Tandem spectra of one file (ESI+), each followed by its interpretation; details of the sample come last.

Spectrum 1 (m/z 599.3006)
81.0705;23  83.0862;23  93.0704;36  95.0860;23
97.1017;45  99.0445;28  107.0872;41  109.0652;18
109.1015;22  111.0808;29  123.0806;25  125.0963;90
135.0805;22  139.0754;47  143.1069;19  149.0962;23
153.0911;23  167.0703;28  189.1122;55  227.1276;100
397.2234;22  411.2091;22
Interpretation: Ranked ion formulas (unconfirmed): C37H43O7+ (90% of fragment height). Top candidate: [M+H]+ of C37H42O7. If C37H43O7+: assigned ions: 397.2234 C21H33O7+, 227.1276 C12H19O4+, 189.1122 C9H17O4+, 167.0703 C9H11O3+, 143.1069 C8H15O2+, 139.0754 C8H11O2+, 111.0808 C7H11O+, 109.1015 C8H13+, 109.0652 C7H9O+, 99.0445 C5H7O2+, 97.1017 C7H13+, 95.0860 C7H11+, 93.0704 C7H9+, 83.0862 C6H11+, 81.0705 C6H9+. tR 272 s.

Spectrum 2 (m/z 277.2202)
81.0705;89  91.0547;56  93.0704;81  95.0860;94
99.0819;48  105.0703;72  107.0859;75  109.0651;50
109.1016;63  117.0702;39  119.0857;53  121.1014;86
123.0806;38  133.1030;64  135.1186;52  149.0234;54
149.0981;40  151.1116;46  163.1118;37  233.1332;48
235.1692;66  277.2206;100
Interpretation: Not annotated. tR 283 s.

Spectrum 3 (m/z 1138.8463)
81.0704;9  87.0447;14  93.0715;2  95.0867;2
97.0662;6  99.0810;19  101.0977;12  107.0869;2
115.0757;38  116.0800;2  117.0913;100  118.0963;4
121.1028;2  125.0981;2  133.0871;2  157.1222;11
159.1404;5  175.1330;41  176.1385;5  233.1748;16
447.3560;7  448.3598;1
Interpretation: [M+NH4]+ of C57H116O20; best candidate, uncertain: CC(O)COC(C)COC(C)COC(C)COC(C)COC(C)COC(C)COC(C)COC(C)COC(C)COC(C)COC(C)COC(C)COC(C)COC(C)COC(C)COC(C)COC(C)COC(C)CO. tR 345 s.
Assigned peaks: 233.1748 = C12H25O4+; 175.1330 = C9H19O3+; 157.1222 = C9H17O2+; 117.0913 = C6H13O2+; 115.0757 = C6H11O2+; 99.0810 = C6H11O+; 87.0447 = C4H7O2+; 81.0704 = C6H9+
Ranked candidates for C57H116O20 [M+NH4]+: CC(O)COC(C)COC(C)COC(C)COC(C)COC(C)COC(C)COC(C)COC(C)COC(C)COC(C)COC(C)COC(C)COC(C)COC(C)COC(C)COC(C)COC(C)COC(C)CO 61%; not listed 39%

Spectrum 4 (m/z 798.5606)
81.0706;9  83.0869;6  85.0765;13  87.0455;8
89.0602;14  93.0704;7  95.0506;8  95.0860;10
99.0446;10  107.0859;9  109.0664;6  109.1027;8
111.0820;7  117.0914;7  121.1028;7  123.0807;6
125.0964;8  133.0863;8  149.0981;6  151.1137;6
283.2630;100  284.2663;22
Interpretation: Ion C40H80NO14+, likely [M+NH4]+ of C40H76O14; structure open. This scan alone may not settle the call. tR 348 s.
Assigned peaks: 283.2630 = C18H35O2+; 117.0914 = C6H13O2+; 107.0859 = C8H11+; 99.0446 = C5H7O2+; 95.0860 = C7H11+; 93.0704 = C7H9+; 89.0602 = C4H9O2+; 81.0706 = C6H9+
Ranked candidates for C40H76O14 [M+NH4]+: CCCCCCCCCCCCCCCC(=O)OCCOCCOCCOCCOCCOCCOCCOCCOCCOC(=O)CCCCC(=O)O 11%; not listed 89%

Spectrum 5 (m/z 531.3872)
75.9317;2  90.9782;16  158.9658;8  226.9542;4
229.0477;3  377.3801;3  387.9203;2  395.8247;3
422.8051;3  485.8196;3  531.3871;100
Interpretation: Composition C27H56NaO8+; not identified further. Another ion of the same compound would help confirm this. tR 458 s.

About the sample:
Listed for the study as a whole: Homo sapiens, environmental samples
Acquired on: Orbitrap (Q-Exactive)
Study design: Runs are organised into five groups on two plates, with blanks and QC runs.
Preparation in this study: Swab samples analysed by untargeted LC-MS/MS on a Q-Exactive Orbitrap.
Material: swab
Repository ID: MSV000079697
